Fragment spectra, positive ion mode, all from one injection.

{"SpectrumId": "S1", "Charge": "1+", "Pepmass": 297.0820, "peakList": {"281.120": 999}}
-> Likely siloxane background ion. A better scan would help confirm this. Eluted at 1798 s. CE 35.

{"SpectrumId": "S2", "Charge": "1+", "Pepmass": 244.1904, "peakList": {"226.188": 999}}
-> Ion formula C13H26NO3+; adduct and structure open. A better scan would help confirm this. Some main peaks are unassigned, so the spectrum may be mixed. Eluted at 1901 s. CE 35.

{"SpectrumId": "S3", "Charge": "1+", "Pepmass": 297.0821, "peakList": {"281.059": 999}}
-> Likely siloxane background ion. A better scan would help confirm this. Eluted at 1819 s. CE 35.

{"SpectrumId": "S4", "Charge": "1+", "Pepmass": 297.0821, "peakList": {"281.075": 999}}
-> Likely siloxane background ion. A better scan would help confirm this. Eluted at 1814 s. CE 35.

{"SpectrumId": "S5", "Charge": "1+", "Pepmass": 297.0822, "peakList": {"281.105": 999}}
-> Likely siloxane background ion. A better scan would help confirm this. Eluted at 1830 s. CE 35.

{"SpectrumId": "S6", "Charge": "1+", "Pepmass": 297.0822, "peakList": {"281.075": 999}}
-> Likely siloxane background ion. A better scan would help confirm this. Eluted at 1825 s. CE 35.

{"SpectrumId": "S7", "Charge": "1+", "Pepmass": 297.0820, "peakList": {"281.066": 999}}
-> Likely siloxane background ion. A better scan would help confirm this. Eluted at 1795 s. CE 35.

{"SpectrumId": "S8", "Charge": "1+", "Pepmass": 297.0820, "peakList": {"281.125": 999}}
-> Likely siloxane background ion. A better scan would help confirm this. Eluted at 1823 s. CE 35.

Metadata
Listed for the study as a whole: Physcomitrium patens, blank sample
Acquired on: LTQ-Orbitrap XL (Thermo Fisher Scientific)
Sample: tissue: gametophore; strain: Gransden; treatment: 18O treatment; organism: Physcomitrium patens
Data set: Physcomitrella patens metabolite analysis using stable isotopes
